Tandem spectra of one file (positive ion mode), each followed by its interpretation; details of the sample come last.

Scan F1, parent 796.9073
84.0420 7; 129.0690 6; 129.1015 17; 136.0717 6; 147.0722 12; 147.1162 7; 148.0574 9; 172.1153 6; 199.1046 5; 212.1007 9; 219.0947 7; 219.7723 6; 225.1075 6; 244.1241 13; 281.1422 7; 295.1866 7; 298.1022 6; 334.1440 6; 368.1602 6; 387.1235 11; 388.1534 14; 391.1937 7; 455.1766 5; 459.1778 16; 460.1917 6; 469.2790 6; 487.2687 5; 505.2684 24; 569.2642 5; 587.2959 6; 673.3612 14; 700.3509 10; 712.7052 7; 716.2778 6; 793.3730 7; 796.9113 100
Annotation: Fragments with one fitting formula: 147.1162 C11H15+, 129.0690 C10H9+. No formula scored well. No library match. Observed at 3.5 min.

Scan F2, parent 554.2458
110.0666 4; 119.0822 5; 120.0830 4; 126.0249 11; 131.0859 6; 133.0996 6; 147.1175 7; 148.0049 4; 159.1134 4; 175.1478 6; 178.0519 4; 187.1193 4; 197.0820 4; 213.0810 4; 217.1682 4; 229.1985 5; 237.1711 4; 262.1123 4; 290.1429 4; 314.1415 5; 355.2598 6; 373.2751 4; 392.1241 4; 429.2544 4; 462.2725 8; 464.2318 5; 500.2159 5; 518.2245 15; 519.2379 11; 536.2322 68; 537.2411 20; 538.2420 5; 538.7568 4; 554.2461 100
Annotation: Mass differences fit 2 H2O to 518.2245. Fragments with one fitting formula: 131.0859 C10H11+. No formula scored well. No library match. Observed at 4.3 min.

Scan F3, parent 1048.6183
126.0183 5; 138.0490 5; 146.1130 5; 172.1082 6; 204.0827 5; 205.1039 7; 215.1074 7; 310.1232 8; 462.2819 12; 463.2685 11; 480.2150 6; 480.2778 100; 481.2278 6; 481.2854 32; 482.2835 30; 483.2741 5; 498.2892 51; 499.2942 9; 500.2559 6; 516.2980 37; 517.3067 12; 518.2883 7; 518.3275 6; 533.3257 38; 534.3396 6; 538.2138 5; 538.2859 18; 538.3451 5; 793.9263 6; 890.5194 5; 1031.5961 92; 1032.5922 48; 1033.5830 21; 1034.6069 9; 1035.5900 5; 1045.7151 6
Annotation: Tentatively Taurocholic acid, CC(CCC(=O)NCCS(=O)(=O)O)C1CCC2C3C(O)CC4CC(O)CCC4(C)C3CC(O)C12C or a related isomer (C26H45NO7S, [2M+NH4]+). Class: Steroids and steroid derivatives. Another ion of the same compound would help confirm this. Observed at 4.3 min.
Assigned peaks: 126.0183 C5H4NO3+ | 172.1082 C7H14N3O2+ | 204.0827 C12H14NS+ | 205.1039 C13H17S+ | 890.5194 C44H80N3O11S2+ | 1032.5922 C52H92N2O14S2+•

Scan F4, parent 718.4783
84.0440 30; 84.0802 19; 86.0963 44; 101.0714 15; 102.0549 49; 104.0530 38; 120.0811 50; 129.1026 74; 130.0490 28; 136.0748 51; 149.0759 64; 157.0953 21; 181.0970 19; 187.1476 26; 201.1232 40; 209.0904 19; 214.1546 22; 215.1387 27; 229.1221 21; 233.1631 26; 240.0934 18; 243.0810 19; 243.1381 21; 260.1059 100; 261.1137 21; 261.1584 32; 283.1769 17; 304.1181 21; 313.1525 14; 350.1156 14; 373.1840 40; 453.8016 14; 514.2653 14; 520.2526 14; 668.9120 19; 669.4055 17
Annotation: Fragments with one fitting formula: 130.0490 C5H8NO3+, 129.1026 C6H13N2O+, 120.0811 C8H10N+, 102.0549 C4H8NO2+, 101.0714 C4H9N2O+, 86.0963 C5H12N+, 84.0802 C5H10N+, 84.0440 C4H6NO+. No formula scored well. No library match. Observed at 4.4 min.

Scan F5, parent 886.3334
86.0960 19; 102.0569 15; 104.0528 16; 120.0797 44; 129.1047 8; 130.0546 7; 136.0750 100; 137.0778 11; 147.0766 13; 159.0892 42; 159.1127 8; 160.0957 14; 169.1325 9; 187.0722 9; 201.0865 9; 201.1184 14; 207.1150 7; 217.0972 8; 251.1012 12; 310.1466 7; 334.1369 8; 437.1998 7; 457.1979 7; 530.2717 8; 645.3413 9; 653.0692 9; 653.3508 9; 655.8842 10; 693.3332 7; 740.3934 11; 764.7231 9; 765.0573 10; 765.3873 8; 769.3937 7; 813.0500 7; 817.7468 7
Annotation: Fragments with one fitting formula: 159.1127 C7H15N2O2+, 120.0797 C8H10N+, 86.0960 C5H12N+. No formula scored well. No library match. Observed at 5.3 min.

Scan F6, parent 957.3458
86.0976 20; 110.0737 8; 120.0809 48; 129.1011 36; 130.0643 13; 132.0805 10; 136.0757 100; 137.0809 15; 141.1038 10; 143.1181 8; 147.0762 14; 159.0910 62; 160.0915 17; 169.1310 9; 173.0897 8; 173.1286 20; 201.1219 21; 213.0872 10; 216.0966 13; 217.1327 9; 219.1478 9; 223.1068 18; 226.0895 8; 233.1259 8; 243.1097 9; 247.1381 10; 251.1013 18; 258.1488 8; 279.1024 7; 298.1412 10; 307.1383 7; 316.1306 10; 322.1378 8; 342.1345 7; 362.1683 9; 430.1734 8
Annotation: Fragments with one fitting formula: 159.0910 C10H11N2+, 147.0762 C5H11N2O3+, 143.1181 C7H15N2O+, 136.0757 C8H10NO+, 132.0805 C9H10N+, 130.0643 C9H8N+, 120.0809 C8H10N+. No formula scored well. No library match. Observed at 5.4 min.

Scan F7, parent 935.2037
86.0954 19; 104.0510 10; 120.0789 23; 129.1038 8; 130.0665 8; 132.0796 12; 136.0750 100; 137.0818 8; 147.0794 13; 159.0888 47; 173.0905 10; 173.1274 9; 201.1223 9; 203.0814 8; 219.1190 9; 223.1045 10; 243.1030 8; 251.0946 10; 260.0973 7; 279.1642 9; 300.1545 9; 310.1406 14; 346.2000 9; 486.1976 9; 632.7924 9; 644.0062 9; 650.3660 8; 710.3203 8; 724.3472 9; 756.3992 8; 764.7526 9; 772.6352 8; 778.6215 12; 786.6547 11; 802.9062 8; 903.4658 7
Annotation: Fragments with one fitting formula: 137.0818 C6H9N4+, 86.0954 C5H12N+. No formula scored well. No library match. Observed at 5.4 min.

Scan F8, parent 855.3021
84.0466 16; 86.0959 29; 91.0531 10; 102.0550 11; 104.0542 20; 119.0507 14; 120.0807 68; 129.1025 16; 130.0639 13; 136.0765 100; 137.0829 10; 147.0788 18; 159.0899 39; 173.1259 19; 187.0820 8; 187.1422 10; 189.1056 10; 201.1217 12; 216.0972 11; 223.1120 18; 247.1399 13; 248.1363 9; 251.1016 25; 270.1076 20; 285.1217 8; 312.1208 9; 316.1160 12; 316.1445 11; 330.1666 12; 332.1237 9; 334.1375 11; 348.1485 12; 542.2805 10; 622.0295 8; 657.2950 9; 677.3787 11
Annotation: Fragments with one fitting formula: 129.1025 C6H13N2O+, 120.0807 C8H10N+, 102.0550 C4H8NO2+, 86.0959 C5H12N+. No formula scored well. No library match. Observed at 5.4 min.

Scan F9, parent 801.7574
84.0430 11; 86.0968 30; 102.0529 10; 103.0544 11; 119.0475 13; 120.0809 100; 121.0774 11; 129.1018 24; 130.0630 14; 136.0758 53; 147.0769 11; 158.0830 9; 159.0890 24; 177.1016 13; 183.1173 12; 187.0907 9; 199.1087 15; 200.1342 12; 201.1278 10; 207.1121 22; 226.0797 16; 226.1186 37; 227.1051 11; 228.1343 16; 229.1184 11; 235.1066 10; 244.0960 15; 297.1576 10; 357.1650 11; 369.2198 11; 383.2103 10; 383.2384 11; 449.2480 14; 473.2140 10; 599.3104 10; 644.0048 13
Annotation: Fragments with one fitting formula: 136.0758 C8H10NO+, 129.1018 C6H13N2O+, 120.0809 C8H10N+, 103.0544 C8H7+, 86.0968 C5H12N+. No formula scored well. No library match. Observed at 5.9 min.

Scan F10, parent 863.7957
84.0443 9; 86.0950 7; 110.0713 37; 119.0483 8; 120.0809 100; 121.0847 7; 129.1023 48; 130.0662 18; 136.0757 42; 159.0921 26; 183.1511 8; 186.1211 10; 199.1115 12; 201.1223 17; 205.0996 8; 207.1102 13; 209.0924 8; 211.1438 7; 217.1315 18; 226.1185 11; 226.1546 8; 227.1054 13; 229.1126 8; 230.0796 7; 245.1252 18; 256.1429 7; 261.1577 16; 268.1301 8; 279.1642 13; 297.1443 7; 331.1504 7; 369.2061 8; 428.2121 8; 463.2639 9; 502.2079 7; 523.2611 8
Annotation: Fragments with one fitting formula: 136.0757 C8H10NO+, 129.1023 C6H13N2O+, 120.0809 C8H10N+, 84.0443 C4H6NO+. No formula scored well. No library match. Observed at 5.9 min.

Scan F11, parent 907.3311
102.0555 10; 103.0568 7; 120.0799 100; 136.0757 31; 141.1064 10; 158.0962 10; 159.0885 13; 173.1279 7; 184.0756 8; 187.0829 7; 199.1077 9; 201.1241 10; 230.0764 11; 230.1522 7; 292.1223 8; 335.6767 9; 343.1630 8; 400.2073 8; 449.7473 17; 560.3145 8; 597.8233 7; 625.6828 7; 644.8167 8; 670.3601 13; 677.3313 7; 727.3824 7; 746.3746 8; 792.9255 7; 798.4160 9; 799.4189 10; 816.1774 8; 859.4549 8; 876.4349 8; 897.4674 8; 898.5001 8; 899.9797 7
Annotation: Fragments with one fitting formula: 173.1279 C8H17N2O2+, 158.0962 C11H12N+, 136.0757 C8H10NO+, 120.0799 C8H10N+. No formula scored well. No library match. Observed at 5.9 min.

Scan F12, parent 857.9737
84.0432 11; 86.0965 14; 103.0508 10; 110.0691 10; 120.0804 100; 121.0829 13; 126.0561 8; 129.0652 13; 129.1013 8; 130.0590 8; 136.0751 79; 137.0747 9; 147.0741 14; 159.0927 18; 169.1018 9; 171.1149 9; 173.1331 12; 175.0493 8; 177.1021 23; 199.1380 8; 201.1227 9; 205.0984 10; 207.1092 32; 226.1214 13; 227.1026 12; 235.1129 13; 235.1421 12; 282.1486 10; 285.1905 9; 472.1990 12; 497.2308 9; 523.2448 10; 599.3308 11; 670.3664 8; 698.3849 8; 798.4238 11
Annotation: Fragments with one fitting formula: 136.0751 C8H10NO+, 129.0652 C5H9N2O2+, 120.0804 C8H10N+, 86.0965 C5H12N+. No formula scored well. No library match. Observed at 5.9 min.

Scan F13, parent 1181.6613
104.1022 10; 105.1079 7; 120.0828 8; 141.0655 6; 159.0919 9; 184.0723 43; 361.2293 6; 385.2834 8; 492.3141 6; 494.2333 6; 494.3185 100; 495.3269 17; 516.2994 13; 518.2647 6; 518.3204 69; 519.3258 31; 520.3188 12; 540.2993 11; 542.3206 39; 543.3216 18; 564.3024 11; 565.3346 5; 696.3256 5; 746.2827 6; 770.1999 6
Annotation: Fragments with one fitting formula: 159.0919 C10H11N2+, 141.0655 C6H9N2O2+. No formula scored well. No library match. Observed at 6.2 min.

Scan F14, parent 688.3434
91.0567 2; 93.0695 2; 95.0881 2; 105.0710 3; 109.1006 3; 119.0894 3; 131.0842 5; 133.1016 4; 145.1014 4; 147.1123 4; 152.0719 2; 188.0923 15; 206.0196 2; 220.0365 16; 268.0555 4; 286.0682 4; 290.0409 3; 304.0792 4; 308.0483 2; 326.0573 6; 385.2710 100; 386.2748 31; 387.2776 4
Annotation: Tentative composition C33H55NO12P+. Observed at 6.2 min.
Structure candidates for C33H54NO12P [M+H]+, most likely first: 0.33 CCC=CCC=CCC=CCC=CCC=CCC=CCCC(=O)OC(CO)COP(=O)(O)OCCNCC1(O)OCC(O)C(O)C1O | 0.14 CCC=CCC=CCC=CCC=CCC=CCC=CCCC(=O)OCC(O)COP(=O)(O)OCCNCC1(O)OCC(O)C(O)C1O | 0.53 none of these
Assigned peaks: 133.1016 C10H13+ | 145.1014 C11H13+ | 220.0365 C7H11NO5P+ | 286.0682 C8H17NO8P+ | 326.0573 C17H13NO4P+

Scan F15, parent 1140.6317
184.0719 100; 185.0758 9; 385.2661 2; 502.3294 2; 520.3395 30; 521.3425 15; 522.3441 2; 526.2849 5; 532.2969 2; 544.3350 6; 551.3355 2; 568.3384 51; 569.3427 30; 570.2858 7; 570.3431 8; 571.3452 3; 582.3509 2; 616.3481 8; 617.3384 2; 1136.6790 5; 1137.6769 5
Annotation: Tentative composition C60H97NNaO14P2+. Another ion of the same compound would help confirm this. Much of the strong signal is not assigned to this ion. Observed at 6.4 min.

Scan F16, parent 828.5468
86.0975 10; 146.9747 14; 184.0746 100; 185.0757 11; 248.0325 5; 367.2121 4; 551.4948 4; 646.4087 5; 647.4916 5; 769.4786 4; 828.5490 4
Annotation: Likely formula C48H78NO8P ([M+H]+, ion C48H79NO8P+). Class: Glycerophospholipids. Observed at 8.8 min.
Assigned peaks: 769.4786 C45H70O8P+ (loss of C3H9N) | 828.5490 C48H79NO8P+ (precursor)

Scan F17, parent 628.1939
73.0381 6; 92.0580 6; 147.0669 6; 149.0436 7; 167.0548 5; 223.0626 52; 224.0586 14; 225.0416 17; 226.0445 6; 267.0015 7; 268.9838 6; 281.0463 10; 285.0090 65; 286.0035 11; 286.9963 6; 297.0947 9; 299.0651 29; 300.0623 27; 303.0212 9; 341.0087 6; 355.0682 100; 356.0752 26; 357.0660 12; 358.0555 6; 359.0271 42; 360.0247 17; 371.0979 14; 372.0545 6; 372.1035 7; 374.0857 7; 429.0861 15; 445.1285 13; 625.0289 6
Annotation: Likely siloxane background ion. Observed at 9.2 min.

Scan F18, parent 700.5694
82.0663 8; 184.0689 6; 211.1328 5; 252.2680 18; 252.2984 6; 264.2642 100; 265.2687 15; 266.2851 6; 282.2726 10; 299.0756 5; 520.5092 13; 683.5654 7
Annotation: The ion is C40H78NO8+. This scan alone may not settle the call. Much of the strong signal is not assigned to this ion. Observed at 10.6 min.

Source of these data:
Organism: Mus musculus
Mass spectrometer: maXis
Treatment: antibiotics and bile acid gavage
Material: liver
Data set: Antibiotic Mice Liver data
Tags: Antibiotics, Gavage, Bile acids
Repository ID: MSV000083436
